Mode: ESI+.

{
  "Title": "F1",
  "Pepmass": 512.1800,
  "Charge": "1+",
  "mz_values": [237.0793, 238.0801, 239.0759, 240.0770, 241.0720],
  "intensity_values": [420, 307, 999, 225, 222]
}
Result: No confident match or formula. Retention 12.1 min.

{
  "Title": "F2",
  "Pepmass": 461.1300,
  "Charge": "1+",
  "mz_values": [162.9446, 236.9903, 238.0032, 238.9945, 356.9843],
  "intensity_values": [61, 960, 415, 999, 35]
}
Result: Formula candidates: C21H25N4O4S2+ (84% of fragment height). Retention 12.1 min.

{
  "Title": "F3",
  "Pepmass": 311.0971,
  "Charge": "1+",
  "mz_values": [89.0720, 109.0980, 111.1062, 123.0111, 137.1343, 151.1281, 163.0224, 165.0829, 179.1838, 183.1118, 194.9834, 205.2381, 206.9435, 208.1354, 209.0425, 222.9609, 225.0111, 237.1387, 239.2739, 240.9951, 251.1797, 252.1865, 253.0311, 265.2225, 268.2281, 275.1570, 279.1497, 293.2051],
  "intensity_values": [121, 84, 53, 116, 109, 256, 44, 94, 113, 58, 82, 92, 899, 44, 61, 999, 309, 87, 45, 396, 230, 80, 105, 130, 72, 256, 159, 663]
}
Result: Likely siloxane background ion. A better scan would help confirm this. Retention 12.1 min.

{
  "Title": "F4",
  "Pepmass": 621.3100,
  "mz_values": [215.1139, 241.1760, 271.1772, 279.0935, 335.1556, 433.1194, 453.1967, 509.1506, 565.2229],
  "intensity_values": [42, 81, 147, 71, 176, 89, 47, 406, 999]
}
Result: Composition C33H51O7P2+; not identified further. A better scan would help confirm this. Some main peaks are unassigned, so the spectrum may be mixed. Retention 12.2 min.

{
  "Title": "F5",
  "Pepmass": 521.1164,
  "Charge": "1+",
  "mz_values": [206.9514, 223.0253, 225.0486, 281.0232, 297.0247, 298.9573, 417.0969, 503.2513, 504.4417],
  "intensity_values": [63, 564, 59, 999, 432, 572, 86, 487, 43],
  "ion": ["", "", "", "", "", "", "C24H22BrN2+", "", ""]
}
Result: Tentative composition C26H26BrN4O3+. Retention 12.2 min.

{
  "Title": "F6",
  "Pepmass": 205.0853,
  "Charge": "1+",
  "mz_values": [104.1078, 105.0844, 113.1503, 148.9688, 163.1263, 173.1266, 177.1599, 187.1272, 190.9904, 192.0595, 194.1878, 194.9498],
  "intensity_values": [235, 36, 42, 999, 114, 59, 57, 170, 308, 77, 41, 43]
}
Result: Tentative composition C12H13O3+. A better scan would help confirm this. Some main peaks are unassigned, so the spectrum may be mixed. Retention 12.2 min.

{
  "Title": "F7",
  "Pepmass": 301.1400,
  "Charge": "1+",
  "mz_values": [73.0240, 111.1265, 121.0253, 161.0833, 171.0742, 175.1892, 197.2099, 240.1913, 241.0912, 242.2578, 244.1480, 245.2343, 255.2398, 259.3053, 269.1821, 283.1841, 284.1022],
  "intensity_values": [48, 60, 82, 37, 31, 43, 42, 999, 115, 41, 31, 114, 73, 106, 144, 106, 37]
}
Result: Composition C16H22NaO4+; not identified further. This ion alone may not settle the call. Retention 12.3 min.

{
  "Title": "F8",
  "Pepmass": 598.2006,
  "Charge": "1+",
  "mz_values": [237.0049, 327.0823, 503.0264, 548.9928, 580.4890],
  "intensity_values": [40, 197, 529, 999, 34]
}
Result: Likely siloxane background ion. A better scan would help confirm this. Retention 12.3 min.

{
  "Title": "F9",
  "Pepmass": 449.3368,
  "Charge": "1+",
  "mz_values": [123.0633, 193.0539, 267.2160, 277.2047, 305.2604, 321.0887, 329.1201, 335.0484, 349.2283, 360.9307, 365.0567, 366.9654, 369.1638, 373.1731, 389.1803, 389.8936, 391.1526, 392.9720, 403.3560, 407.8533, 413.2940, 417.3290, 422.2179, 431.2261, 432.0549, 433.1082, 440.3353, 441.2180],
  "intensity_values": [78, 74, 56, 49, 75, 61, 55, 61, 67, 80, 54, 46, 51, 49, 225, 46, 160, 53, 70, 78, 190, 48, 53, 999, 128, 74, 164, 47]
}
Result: Tentative composition C26H45N2O4+. A better scan would help confirm this. Some main peaks are unassigned, so the spectrum may be mixed. Retention 12.5 min.

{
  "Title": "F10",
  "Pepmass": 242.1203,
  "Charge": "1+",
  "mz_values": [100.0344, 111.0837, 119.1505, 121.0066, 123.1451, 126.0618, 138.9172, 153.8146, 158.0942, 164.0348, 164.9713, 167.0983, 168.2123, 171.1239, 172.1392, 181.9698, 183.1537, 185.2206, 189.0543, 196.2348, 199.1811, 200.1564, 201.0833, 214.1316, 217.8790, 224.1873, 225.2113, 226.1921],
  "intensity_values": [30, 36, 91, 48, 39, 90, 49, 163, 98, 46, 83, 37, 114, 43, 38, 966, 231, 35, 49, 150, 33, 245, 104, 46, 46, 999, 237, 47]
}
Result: Tentative composition C12H20NO2S+. A better scan would help confirm this. Some main peaks are unassigned, so the spectrum may be mixed. Retention 12.7 min.

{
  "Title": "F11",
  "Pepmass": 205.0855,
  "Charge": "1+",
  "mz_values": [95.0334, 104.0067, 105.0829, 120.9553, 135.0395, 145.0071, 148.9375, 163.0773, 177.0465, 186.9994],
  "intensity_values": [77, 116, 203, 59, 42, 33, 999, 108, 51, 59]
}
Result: Tentative composition C12H13O3+. A better scan would help confirm this. Some main peaks are unassigned, so the spectrum may be mixed. Retention 12.7 min.

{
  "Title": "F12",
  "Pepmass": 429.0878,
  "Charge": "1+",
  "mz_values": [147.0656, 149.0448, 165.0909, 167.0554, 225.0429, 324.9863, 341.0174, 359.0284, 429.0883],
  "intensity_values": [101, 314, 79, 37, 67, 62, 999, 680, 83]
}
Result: Likely siloxane background ion. Retention 12.7 min.

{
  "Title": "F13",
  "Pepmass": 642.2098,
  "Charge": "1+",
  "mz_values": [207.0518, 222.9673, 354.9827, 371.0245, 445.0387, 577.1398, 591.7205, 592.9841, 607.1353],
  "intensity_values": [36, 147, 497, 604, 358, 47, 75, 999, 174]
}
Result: Likely siloxane background ion. A better scan would help confirm this. Retention 13.0 min.

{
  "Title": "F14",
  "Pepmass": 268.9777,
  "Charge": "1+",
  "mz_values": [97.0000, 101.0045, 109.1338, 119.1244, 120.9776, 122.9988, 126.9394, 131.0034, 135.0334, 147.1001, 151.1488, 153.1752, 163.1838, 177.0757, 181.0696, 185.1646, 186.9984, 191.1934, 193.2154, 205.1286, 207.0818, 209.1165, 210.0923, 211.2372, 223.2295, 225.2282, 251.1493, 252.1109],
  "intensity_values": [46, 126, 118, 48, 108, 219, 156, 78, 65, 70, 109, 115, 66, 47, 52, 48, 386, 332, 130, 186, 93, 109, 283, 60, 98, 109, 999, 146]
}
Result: Likely inorganic or metal-containing ion. A better scan would help confirm this. Retention 13.1 min.

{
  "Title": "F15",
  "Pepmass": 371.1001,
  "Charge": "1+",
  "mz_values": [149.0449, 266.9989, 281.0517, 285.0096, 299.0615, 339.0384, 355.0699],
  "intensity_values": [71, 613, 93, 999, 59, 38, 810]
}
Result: Likely siloxane background ion. A better scan would help confirm this. Retention 13.1 min.

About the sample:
Sample origin: Homo sapiens
Mass spectrometer: LTQ Velos ETD
Preparation in this study: Plasma extracted with MPLEx (chloroform/methanol 2:1); lipids analysed by UPLC CSH column, ESI positive mode, Velos-ETD Orbitrap with HCD/CID fragmentation.
Material: blood plasma
Clinical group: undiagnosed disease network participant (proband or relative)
Method: LC-MS/MS lipidomics, positive mode
Project: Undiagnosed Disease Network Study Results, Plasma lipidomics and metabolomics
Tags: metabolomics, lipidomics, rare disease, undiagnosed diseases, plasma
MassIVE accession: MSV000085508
